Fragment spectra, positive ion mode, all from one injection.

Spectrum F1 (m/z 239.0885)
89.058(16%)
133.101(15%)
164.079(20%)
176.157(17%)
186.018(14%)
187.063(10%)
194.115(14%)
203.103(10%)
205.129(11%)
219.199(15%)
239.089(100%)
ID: Tentative composition C10H16NaO5+. Another ion of the same compound would help confirm this. RT = 3.4 min

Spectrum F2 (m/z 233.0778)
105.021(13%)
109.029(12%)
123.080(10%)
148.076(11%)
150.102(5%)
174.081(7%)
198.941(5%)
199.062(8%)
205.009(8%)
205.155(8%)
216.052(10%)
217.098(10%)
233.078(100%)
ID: Tentative composition C11H14NaO4+. Another ion of the same compound would help confirm this. RT = 3.4 min

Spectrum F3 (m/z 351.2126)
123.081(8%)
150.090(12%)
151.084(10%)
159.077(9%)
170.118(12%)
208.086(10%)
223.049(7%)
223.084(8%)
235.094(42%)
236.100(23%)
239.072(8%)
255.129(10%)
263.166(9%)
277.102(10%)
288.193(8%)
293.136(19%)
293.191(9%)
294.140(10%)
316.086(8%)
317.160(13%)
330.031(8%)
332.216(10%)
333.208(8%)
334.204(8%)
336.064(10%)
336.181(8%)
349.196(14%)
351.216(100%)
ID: Tentative composition C20H31O5+. This scan alone may not settle the call. RT = 3.4 min

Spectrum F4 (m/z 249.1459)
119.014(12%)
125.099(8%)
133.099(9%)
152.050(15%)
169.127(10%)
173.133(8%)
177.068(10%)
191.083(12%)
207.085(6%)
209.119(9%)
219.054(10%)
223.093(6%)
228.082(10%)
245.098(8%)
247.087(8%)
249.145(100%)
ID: Tentative composition C13H22NaO3+. Another ion of the same compound would help confirm this. RT = 3.5 min

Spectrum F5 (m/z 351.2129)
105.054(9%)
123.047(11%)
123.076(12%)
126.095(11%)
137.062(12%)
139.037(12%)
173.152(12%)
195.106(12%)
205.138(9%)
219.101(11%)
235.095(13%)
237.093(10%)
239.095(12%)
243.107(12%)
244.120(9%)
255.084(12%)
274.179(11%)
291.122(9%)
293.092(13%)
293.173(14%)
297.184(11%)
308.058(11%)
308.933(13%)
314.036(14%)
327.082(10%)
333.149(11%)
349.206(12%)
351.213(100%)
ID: Tentative composition C20H31O5+. This scan alone may not settle the call. RT = 3.5 min

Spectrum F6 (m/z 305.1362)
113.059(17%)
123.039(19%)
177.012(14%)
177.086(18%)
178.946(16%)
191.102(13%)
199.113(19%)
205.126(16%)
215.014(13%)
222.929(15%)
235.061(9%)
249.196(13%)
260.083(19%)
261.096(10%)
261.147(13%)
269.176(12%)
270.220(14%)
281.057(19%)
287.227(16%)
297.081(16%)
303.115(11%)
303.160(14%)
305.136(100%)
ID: Tentative composition C15H22NaO5+. Another ion of the same compound would help confirm this. Some main peaks are unassigned, so the spectrum may be mixed. RT = 3.4 min

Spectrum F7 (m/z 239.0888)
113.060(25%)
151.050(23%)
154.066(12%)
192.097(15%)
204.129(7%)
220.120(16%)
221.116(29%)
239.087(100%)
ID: Tentative composition C10H16NaO5+. Another ion of the same compound would help confirm this. RT = 3.7 min

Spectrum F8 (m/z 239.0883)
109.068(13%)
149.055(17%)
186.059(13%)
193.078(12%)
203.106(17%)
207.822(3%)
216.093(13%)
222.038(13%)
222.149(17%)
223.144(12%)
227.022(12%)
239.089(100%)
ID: Tentative composition C10H16NaO5+. Another ion of the same compound would help confirm this. Some main peaks are unassigned, so the spectrum may be mixed. RT = 3.5 min

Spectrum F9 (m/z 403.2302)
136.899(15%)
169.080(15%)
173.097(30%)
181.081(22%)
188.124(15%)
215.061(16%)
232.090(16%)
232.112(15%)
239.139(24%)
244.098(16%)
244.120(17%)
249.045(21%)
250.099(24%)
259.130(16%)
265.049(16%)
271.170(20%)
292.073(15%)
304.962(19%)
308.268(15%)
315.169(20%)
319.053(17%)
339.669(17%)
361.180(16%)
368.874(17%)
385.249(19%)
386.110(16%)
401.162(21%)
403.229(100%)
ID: Tentative composition C18H36NaO8+. Another ion of the same compound would help confirm this. Some main peaks are unassigned, so the spectrum may be mixed. RT = 3.5 min

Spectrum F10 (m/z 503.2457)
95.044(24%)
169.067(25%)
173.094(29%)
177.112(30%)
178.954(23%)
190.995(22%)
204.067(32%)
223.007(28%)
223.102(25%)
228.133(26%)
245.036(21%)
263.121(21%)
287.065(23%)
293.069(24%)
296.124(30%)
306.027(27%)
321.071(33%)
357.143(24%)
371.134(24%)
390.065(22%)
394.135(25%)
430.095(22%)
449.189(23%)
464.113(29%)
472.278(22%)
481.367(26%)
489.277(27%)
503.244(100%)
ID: Ion formula C22H40NaO11+; adduct and structure open. Another ion of the same compound would help confirm this. Some main peaks are unassigned, so the spectrum may be mixed. RT = 3.6 min

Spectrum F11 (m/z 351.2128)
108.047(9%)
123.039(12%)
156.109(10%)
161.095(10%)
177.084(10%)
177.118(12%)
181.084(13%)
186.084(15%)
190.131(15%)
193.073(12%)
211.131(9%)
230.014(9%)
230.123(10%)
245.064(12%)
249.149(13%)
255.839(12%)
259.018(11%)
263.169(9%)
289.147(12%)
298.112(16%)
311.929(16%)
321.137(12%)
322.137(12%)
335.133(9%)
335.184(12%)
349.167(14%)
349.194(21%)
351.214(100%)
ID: Tentative composition C20H31O5+. This scan alone may not settle the call. Some main peaks are unassigned, so the spectrum may be mixed. RT = 3.7 min

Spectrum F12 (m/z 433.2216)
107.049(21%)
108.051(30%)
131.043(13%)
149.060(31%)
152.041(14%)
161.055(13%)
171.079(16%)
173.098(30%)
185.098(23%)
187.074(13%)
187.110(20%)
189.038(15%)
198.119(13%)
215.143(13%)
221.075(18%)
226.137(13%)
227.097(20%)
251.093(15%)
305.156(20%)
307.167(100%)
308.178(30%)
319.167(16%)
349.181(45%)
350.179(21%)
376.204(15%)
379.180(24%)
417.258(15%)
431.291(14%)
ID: Ion C24H33O7+, likely [M+H]+ of C24H32O7; structure open. RT = 3.6 min.
Assigned peaks: 379.180: C20H27O7+ loss of C4H6; 349.181: C23H25O3+ loss of CH8O4; 319.167: C22H23O2+; 307.167: C21H23O2+; 251.093: C13H15O5+; 215.143: C15H19O+; 189.038: C7H9O6+; 187.110: C13H15O+; 187.074: C12H11O2+; 185.098: C13H13O+; 173.098: C12H13O+; 171.079: C12H11O+; 149.060: C9H9O2+; 107.049: C7H7O+
Chance of each structure for C24H32O7 [M+H]+: CCOC(=O)OC1(C(=O)CO)CCC2C3CCC4=CC(=O)C=CC4(C)C3C(O)CC21C: 33%; CCOC(=O)OC1(C(=O)OC)CCC2C3CCC4=CC(=O)C=CC4(C)C3C(O)CC21C: 6%; CCOC(=O)OCC(=O)C1(O)CCC2C3CCC4=CC(=O)C=CC4(C)C3C(O)CC21C: 6%; COCC(=O)OCC(=O)C1(O)CCC2C3CCC4=CC(=O)C=CC4(C)C3C(O)CC21C: 4%; CC(=O)OCC(=O)C1(O)C(C)(O)CC2C3CCC4=CC(=O)C=CC4(C)C3C(O)CC21C: 3%; something else: 48%

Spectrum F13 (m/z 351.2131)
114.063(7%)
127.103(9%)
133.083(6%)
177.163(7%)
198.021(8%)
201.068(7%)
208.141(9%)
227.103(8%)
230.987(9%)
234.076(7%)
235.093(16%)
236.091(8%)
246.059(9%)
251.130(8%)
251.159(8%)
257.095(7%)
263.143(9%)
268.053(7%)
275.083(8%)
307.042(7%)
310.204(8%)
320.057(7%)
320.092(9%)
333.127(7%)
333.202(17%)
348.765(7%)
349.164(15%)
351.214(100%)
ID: Tentative composition C20H31O5+. This scan alone may not settle the call. RT = 3.4 min

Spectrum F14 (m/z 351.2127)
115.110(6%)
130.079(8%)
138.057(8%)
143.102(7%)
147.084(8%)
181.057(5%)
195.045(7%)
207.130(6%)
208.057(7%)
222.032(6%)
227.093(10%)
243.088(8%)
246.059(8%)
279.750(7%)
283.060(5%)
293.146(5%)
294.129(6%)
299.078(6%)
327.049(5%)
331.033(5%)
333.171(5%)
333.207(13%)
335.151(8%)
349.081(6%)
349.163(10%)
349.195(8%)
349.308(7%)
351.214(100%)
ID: Tentative composition C20H31O5+. This scan alone may not settle the call. RT = 3.4 min

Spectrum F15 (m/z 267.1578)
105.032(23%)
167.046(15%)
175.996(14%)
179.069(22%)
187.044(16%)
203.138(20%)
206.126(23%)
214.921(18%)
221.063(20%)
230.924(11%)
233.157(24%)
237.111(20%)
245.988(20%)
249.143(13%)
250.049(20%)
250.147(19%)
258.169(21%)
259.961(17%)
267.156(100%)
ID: Tentative composition C15H23O4+. This scan alone may not settle the call. Some main peaks are unassigned, so the spectrum may be mixed. RT = 3.4 min

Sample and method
Organism or sample type: Homo sapiens
Mass spectrometer: maXis
Study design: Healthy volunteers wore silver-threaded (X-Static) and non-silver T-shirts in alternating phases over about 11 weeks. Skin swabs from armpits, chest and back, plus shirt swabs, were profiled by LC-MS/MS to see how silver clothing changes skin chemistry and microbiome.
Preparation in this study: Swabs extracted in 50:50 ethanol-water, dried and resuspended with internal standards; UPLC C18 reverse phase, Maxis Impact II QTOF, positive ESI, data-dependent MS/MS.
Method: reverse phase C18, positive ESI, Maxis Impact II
Clinical group: healthy
Material: skin swab, armpit
Time: Week 5
Study: Lululemon clothes study
